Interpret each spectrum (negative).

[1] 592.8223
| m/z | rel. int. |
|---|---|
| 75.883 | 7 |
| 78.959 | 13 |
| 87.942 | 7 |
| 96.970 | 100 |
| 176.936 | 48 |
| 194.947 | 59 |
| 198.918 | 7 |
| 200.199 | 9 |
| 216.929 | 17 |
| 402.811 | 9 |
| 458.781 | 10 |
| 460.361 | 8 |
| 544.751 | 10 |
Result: Likely inorganic or metal-containing ion. Estimated probability 0.80.

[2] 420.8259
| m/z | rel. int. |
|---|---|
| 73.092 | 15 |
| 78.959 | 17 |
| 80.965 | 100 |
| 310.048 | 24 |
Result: Tentative composition C10H4Cl3O6S3-. Estimated probability 0.64.
Annotated peaks: 78.959 = CClO2-; 80.965 = HO3S-

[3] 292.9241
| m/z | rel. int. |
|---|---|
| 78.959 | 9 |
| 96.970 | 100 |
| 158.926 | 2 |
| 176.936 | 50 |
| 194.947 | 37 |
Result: Likely inorganic or metal-containing ion. Estimated probability 0.80.

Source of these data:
Organism or sample type: Homo sapiens
Mass spectrometer: Thermo Q Exactive Orbitrap
Material: LNCaP AI cells
Method: negative polarity, reversed-phase C18
Extract: butanol-methanol (1:1)
Strain: LNCaP AI
Run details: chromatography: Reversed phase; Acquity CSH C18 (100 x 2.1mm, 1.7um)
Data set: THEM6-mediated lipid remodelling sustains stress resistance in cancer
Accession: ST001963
